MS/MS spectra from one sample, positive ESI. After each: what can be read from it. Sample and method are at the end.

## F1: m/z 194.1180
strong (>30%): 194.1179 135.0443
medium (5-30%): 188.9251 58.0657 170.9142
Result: Tentatively (4-carboxyphenyl)methyl-trimethylazanium, C[N+](C)(C)Cc1ccc(C(=O)O)cc1 or a related isomer (C11H16NO2, [M]+). Likely class: Benzene and substituted derivatives. (p = 0.52). Retention 0.0 min.
Possible structures for C11H16NO2 [M]+ (probability): (4-carboxyphenyl)methyl-trimethylazanium, C[N+](C)(C)Cc1ccc(C(=O)O)cc1, p=39% | (3-carboxyphenyl)methyl-trimethylazanium, C[N+](C)(C)Cc1cccc(C(=O)O)c1, p=3% | not listed, p=58%
Annotated peaks: 58.0657 C3H8N+ | 135.0443 C8H7O2+ | 194.1179 precursor

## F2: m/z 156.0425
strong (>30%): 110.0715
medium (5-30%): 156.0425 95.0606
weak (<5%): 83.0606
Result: Unassigned. Retention 0.2 min.

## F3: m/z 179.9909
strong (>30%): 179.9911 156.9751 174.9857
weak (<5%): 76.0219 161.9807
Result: Likely inorganic or metal-containing ion. (p = 0.80). Retention 0.2 min.

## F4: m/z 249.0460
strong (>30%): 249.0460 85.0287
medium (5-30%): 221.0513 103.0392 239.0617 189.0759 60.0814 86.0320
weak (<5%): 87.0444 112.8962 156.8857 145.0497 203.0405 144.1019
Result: Ranked ion formulas (unconfirmed): C9H14ClN2O2S+ (score 0.23, explains 55%); C8H14N2O3PS+ (score 0.17, explains 62%). Precursor loses CO to 221.0513. Retention 0.2 min.

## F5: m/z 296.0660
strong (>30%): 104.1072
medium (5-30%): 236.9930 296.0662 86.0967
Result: Likely Glycero-3-phosphocholine, C[N+](C)(C)CCOP(=O)([O-])OCC(O)CO (C8H20NO6P, [M+K]+). Likely class: Glycerophospholipids. (p = 0.87). Retention 0.2 min.
Possible structures for C8H20NO6P [M+K]+ (probability): Glycero-3-phosphocholine, C[N+](C)(C)CCOP(=O)([O-])OCC(O)CO, p=87% | not listed, p=13%
Annotated peaks: 86.0967 C5H12N+ | 104.1072 C5H14NO+ choline | 236.9930 C5H11KO6P+ (*CCOP(=O)([O-])OCC(O)CO) | 296.0662 precursor

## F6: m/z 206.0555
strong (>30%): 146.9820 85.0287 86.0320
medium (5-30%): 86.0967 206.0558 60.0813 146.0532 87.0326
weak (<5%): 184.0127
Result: Tentatively Phosphocholine, C[N+](C)(C)CCOP(=O)([O-])O (C5H14NO4P, [M+Na]+). (p = 0.67). Retention 0.3 min.
Possible structures for C5H14NO4P [M+Na]+ (probability): Phosphocholine, C[N+](C)(C)CCOP(=O)([O-])O, p=67% | not listed, p=33%
Annotated peaks: 60.0813 C3H10N+ | 86.0967 C5H12N+ | 146.9820 C2H5NaO4P+ | 206.0558 precursor

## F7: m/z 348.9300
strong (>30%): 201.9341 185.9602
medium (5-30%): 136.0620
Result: Likely inorganic or metal-containing ion. (p = 0.80). Retention 0.3 min.

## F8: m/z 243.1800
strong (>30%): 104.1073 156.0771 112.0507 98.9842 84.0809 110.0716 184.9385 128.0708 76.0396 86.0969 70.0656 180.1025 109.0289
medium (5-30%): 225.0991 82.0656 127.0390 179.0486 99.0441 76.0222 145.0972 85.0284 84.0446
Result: Low-mass fragments fit 156.0771 C6H10N3O2+, 145.0972 C6H13N2O2+, 128.0708 C6H10NO2+, 112.0507 C4H6N3O+, 110.0716 C5H8N3+, 104.1073 C5H14NO+, 86.0969 C5H12N+, 84.0809 C5H10N+, 84.0446 C4H6NO+, 76.0396 C2H6NO2+. Often a marker: 110.0716 (histidine immonium), 104.1073 (choline), 86.0969 (leucine or isoleucine immonium); isomers are possible. Retention 0.3 min.

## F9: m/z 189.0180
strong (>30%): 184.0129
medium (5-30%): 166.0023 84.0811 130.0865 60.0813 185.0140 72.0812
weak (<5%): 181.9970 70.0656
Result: No annotation. Retention 0.3 min.

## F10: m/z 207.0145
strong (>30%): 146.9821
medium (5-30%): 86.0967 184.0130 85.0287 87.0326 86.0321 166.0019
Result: Tentative composition C5H9KN2NaO3+. This ion alone may not settle the call. (p = 0.72). Retention 0.3 min.
Annotated peaks: 85.0287 C4H5O2+ | 146.9821 C4H5KNaO2+

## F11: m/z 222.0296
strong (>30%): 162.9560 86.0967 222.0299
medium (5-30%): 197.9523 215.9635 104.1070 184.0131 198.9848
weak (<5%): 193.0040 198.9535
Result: Tentatively Phosphocholine, C[N+](C)(C)CCOP(=O)([O-])O (C5H14NO4P, [M+K]+). Likely class: Organic phosphoric acids and derivatives. (p = 0.63). Retention 0.3 min.
Possible structures for C5H14NO4P [M+K]+ (probability): Phosphocholine, C[N+](C)(C)CCOP(=O)([O-])O, p=63% | not listed, p=37%
Annotated peaks: 86.0967 C5H12N+ | 104.1070 C5H14NO+ | 162.9560 C2H5KO4P+ | 222.0299 precursor

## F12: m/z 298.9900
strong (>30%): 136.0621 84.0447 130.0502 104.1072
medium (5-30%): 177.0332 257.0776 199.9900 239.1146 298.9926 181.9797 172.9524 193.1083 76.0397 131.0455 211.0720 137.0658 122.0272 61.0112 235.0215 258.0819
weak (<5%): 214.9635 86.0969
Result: Low-mass fragments fit 84.0447 C4H6NO+, 76.0397 C2H6NO2+. Often a marker: 84.0447 (glutamate or glutamine fragment); isomers are possible. Retention 0.3 min.

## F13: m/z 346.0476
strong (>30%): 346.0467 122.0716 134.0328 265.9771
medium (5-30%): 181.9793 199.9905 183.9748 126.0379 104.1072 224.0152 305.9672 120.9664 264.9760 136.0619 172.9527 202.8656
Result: Precursor loses C6H10O4 to 199.9905. Low-mass fragments fit 136.0619 C5H6N5+, 122.0716 C6H8N3+, 104.1072 C5H14NO+. Retention 0.3 min.

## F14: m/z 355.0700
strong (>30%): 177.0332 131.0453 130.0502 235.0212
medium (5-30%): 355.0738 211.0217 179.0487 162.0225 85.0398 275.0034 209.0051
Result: Low-mass fragments fit 130.0502 C5H8NO3+, 85.0398 C3H5N2O+. Retention 0.3 min.

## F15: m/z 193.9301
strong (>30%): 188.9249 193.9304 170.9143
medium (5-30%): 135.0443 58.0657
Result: Likely inorganic or metal-containing ion. (p = 0.80). Retention 0.3 min.

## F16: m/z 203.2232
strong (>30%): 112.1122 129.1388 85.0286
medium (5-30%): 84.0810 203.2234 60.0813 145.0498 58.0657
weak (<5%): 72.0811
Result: Spermine, NCCCNCCCCNCCCN; C10H26N4, [M+H]+. No standard was run. Much of the strong signal is not assigned to this ion. Retention 0.4 min.

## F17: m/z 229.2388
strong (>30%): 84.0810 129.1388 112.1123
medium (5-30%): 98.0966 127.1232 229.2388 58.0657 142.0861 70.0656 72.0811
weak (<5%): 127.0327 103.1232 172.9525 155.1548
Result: Likely formula C12H28N4 ([M+H]+, ion C12H29N4+). Likely class: Organonitrogen compounds. (p = 0.75). Retention 0.4 min.
Possible structures for C12H28N4 [M+H]+ (probability): CC=NCCCNCCCCNCCCN, p=10% | 1,4,8,13-tetrazacyclohexadecane, C1CCNCCCNCCNCCCNC1, p=7% | not listed, p=83%
Annotated peaks: 58.0657 C3H8N+ | 70.0656 C4H8N+ | 72.0811 C4H10N+ | 84.0810 C5H10N+ | 98.0966 C6H12N+ | 103.1232 C5H15N2+ | 112.1123 C7H14N+ | 127.1232 C7H15N2+ | 129.1388 C7H17N2+ | 155.1548 C9H19N2+ | 229.2388 precursor

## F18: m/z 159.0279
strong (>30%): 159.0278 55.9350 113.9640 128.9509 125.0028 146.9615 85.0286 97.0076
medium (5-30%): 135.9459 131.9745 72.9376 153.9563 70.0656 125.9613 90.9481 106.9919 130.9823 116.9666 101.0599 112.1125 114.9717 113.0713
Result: Likely inorganic or metal-containing ion. This scan alone may not settle the call. (p = 0.78). Retention 0.4 min.

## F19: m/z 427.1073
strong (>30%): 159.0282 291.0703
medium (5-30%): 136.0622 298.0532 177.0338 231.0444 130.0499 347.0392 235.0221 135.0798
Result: Low-mass fragments fit 136.0622 C5H6N5+, 130.0499 C5H8NO3+. Often a marker: 136.0622 (protonated adenine); isomers are possible. Retention 0.4 min.

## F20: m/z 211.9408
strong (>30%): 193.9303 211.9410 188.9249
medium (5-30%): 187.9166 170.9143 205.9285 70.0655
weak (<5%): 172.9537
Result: Likely inorganic or metal-containing ion. (p = 0.80). Retention 0.4 min.

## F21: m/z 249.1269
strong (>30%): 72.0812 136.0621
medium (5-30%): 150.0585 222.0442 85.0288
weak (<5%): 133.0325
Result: Tentatively CSCCC(NC(=O)C(N)C(C)C)C(=O)O or a related isomer (C10H20N2O3S, [M+H]+). Likely class: Carboxylic acids and derivatives. (p = 0.53). Retention 0.5 min.
Possible structures for C10H20N2O3S [M+H]+ (probability): CSCCC(NC(=O)C(N)C(C)C)C(=O)O, p=53% | not listed, p=47%
Annotated peaks: 72.0812 C4H10N+ | 85.0288 C4H5O2+ | 133.0325 C5H9O2S+ | 150.0585 C5H12NO2S+

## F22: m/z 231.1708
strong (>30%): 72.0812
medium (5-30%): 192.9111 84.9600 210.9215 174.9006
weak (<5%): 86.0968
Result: Likely formula C11H22N2O3 ([M+H]+, ion C11H23N2O3+). Likely class: Carboxylic acids and derivatives. (p = 0.95). Retention 1.0 min.
Possible structures for C11H22N2O3 [M+H]+ (probability): Valylleucine, CC(C)CC(NC(=O)C(N)C(C)C)C(=O)O, p=18% | ValylIsoleucine, CCC(C)C(NC(=O)C(N)C(C)C)C(=O)O, p=8% | not listed, p=74%
Annotated peaks: 72.0812 C4H10N+ | 86.0968 C5H12N+

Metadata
Organism: Mus musculus
MS platform: Q Exactive
Extract: methanol-water (1:1)
Material: colon
Method: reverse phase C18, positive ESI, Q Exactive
Title: ABX 3D Mouse Plates 1-16
MassIVE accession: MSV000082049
